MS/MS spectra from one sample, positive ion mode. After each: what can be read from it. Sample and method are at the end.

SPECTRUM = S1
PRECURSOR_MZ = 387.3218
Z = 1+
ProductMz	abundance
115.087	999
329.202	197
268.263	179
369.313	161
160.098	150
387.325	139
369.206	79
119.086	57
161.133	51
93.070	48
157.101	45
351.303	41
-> Fragments with one fitting formula: 161.133 C12H17+, 160.098 C7H14NO3+, 115.087 C5H11N2O+. Formula: undetermined. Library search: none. RT = 9.4 min

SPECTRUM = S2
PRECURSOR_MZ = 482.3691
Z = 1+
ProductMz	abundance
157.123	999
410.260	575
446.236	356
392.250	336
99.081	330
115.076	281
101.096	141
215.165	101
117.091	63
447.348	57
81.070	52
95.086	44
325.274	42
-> Fragments with one fitting formula: 157.123 C9H17O2+, 117.091 C6H13O2+, 115.076 C6H11O2+, 101.096 C6H13O+, 99.081 C6H11O+, 81.070 C6H9+. Formula: undetermined. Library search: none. RT = 9.7 min

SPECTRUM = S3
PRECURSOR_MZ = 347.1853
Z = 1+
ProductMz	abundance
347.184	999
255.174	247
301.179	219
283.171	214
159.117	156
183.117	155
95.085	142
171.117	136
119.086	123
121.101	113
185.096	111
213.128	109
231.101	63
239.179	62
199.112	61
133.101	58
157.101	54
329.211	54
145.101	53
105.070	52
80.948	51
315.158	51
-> Fragments with one fitting formula: 171.117 C13H15+, 159.117 C12H15+, 157.101 C12H13+, 145.101 C11H13+, 133.101 C10H13+, 121.101 C9H13+, 119.086 C9H11+, 105.070 C8H9+, 95.085 C7H11+. Formula: undetermined. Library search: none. RT = 9.2 min

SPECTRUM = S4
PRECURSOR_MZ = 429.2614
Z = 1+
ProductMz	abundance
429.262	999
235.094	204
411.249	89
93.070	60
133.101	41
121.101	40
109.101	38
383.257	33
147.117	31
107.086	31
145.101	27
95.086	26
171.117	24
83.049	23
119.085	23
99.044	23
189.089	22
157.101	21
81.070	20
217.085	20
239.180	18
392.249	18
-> Fragments with one fitting formula: 171.117 C13H15+, 157.101 C12H13+, 147.117 C11H15+, 145.101 C11H13+, 133.101 C10H13+, 121.101 C9H13+, 119.085 C9H11+, 109.101 C8H13+, 107.086 C8H11+, 99.044 C5H7O2+, 95.086 C7H11+, 93.070 C7H9+, 83.049 C5H7O+, 81.070 C6H9+. Formula: undetermined. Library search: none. RT = 9.7 min

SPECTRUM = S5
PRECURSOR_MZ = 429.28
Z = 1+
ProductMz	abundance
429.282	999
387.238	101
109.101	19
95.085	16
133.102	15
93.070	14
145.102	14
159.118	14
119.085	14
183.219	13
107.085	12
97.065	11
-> Fragments with one fitting formula: 145.102 C11H13+, 133.102 C10H13+, 119.085 C9H11+, 109.101 C8H13+, 107.085 C8H11+, 97.065 C6H9O+, 95.085 C7H11+, 93.070 C7H9+. Formula: undetermined. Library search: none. RT = 9.2 min

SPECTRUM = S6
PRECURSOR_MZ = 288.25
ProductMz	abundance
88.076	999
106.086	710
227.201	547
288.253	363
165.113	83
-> Fragments with one fitting formula: 88.076 C4H10NO+. Formula: undetermined. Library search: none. RT = 9.1 min

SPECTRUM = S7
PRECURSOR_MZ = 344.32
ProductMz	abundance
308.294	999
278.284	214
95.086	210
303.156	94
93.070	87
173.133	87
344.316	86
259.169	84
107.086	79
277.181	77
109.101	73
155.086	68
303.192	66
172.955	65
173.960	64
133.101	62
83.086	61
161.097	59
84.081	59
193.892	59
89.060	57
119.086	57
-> Fragments with one fitting formula: 133.101 C10H13+, 109.101 C8H13+, 107.086 C8H11+, 95.086 C7H11+, 93.070 C7H9+, 89.060 C4H9O2+, 84.081 C5H10N+, 83.086 C6H11+. Formula: undetermined. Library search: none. RT = 9.7 min

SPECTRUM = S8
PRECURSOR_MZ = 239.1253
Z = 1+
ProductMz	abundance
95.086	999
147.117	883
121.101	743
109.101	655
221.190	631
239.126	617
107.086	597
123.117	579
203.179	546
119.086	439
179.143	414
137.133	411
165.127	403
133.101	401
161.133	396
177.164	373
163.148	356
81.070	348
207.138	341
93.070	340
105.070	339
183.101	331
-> Fragments with one fitting formula: 137.133 C10H17+, 123.117 C9H15+, 109.101 C8H13+, 95.086 C7H11+, 81.070 C6H9+. Formula: undetermined. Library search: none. RT = 9.3 min

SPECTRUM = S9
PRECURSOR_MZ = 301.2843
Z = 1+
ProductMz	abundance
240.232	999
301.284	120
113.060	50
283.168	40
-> Formula: undetermined. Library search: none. RT = 9.1 min

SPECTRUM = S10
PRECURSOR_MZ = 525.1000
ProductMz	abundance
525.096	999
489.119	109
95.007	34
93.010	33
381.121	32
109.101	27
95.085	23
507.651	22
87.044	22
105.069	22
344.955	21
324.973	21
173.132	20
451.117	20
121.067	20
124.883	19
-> Fragments with one fitting formula: 173.132 C13H17+, 109.101 C8H13+, 105.069 C8H9+, 95.085 C7H11+, 87.044 C4H7O2+. Formula: undetermined. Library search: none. RT = 9.5 min

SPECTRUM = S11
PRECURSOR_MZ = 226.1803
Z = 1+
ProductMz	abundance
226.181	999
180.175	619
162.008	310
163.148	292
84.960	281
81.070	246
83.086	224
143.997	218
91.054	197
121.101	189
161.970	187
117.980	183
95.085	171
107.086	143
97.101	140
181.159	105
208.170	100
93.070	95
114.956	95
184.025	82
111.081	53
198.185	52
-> Fragments with one fitting formula: 163.148 C12H19+, 121.101 C9H13+, 111.081 C7H11O+, 107.086 C8H11+, 97.101 C7H13+, 95.085 C7H11+, 93.070 C7H9+, 83.086 C6H11+, 81.070 C6H9+. Formula: undetermined. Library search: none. RT = 9.2 min

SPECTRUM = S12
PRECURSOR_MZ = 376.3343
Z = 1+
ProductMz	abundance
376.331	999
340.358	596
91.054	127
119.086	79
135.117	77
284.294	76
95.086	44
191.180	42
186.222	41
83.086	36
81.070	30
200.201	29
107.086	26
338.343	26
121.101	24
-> Fragments with one fitting formula: 135.117 C10H15+, 119.086 C9H11+, 95.086 C7H11+, 91.054 C7H7+, 83.086 C6H11+, 81.070 C6H9+. Possible markers: 91.054 (benzyl or tropylium). Formula: undetermined. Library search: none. RT = 9.8 min

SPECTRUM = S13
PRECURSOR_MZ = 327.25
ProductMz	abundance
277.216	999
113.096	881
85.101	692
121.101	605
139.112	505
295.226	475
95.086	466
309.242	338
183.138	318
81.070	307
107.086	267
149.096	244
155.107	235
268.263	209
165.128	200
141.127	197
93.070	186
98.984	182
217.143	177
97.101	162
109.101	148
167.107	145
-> Fragments with one fitting formula: 121.101 C9H13+, 113.096 C7H13O+, 109.101 C8H13+, 107.086 C8H11+, 97.101 C7H13+, 95.086 C7H11+, 93.070 C7H9+, 85.101 C6H13+, 81.070 C6H9+. Formula: undetermined. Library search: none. RT = 9.6 min

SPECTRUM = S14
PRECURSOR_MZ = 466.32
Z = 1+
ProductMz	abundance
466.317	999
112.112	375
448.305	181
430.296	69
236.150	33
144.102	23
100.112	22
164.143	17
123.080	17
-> Fragments with one fitting formula: 144.102 C7H14NO2+, 112.112 C7H14N+, 100.112 C6H14N+. Formula: undetermined. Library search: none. RT = 9.3 min

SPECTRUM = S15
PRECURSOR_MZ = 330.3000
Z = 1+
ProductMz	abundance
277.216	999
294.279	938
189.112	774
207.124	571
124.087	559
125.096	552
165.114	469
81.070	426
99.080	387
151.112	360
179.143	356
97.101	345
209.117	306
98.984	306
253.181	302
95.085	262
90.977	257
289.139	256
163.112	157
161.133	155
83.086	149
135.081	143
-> Fragments with one fitting formula: 125.096 C8H13O+, 124.087 C6H10N3+, 99.080 C6H11O+, 97.101 C7H13+, 95.085 C7H11+, 83.086 C6H11+, 81.070 C6H9+. Formula: undetermined. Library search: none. RT = 9.4 min

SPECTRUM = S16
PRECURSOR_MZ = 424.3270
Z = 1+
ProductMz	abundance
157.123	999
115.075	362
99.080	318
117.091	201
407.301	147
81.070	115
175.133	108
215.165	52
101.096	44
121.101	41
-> Fragments with one fitting formula: 157.123 C9H17O2+, 117.091 C6H13O2+, 115.075 C6H11O2+, 99.080 C6H11O+, 81.070 C6H9+. Formula: undetermined. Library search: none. RT = 9.1 min

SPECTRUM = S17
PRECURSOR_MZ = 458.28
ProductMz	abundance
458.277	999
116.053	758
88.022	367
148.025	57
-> Formula: undetermined. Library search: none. RT = 9.3 min

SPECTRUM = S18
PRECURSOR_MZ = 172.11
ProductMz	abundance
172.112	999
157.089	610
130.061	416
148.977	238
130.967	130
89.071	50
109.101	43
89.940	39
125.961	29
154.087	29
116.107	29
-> Fragments with one fitting formula: 109.101 C8H13+, 89.071 C3H9N2O+. Formula: undetermined. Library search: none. RT = 9.4 min

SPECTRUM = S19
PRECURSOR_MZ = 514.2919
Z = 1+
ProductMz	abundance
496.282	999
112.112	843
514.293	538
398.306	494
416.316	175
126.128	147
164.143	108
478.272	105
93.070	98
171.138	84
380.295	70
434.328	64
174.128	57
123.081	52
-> Fragments with one fitting formula: 174.128 C12H16N+, 171.138 C10H19O2+, 164.143 C11H18N+, 126.128 C8H16N+, 123.081 C8H11O+, 112.112 C7H14N+, 93.070 C7H9+. Formula: undetermined. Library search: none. RT = 9.3 min

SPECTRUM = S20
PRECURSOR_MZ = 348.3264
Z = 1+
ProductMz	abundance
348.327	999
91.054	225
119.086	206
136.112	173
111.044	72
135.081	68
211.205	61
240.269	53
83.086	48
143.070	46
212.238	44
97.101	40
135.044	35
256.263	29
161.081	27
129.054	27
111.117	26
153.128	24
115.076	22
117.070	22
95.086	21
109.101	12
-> Fragments with one fitting formula: 153.128 C10H17O+, 143.070 C7H11O3+, 136.112 C9H14N+, 135.081 C9H11O+, 129.054 C6H9O3+, 119.086 C9H11+, 117.070 C9H9+, 115.076 C6H11O2+, 111.117 C8H15+, 111.044 C6H7O2+, 109.101 C8H13+, 97.101 C7H13+, 95.086 C7H11+, 91.054 C7H7+, 83.086 C6H11+. Possible markers: 91.054 (benzyl or tropylium). Formula: undetermined. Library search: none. RT = 9.7 min

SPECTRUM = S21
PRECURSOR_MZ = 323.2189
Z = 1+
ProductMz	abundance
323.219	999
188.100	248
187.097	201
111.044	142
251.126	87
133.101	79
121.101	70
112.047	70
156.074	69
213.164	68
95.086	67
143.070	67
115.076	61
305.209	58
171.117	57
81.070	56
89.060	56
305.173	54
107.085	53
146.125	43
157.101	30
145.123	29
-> Fragments with one fitting formula: 145.123 C8H17O2+, 143.070 C7H11O3+, 121.101 C9H13+, 115.076 C6H11O2+, 111.044 C6H7O2+, 107.085 C8H11+, 95.086 C7H11+, 89.060 C4H9O2+, 81.070 C6H9+. Possible markers: 89.060 (polyethylene glycol unit). Formula: undetermined. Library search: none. RT = 9.3 min

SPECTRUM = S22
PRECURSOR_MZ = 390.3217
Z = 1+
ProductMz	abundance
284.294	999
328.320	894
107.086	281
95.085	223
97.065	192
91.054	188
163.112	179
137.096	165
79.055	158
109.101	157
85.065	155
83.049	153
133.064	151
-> Fragments with one fitting formula: 163.112 C11H15O+, 137.096 C9H13O+, 109.101 C8H13+, 107.086 C8H11+, 97.065 C6H9O+, 95.085 C7H11+, 91.054 C7H7+, 85.065 C5H9O+, 83.049 C5H7O+, 79.055 C6H7+. Possible markers: 91.054 (benzyl or tropylium). Formula: undetermined. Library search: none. RT = 9.7 min

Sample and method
Source given for the study: environmental samples
Mass spectrometer: Q Exactive
Run details: extract: PPL solid phase extraction; material: coral reef seawater dissolved organic matter; setting: coral reef
Project: Coral Reef DOM - HRAMP
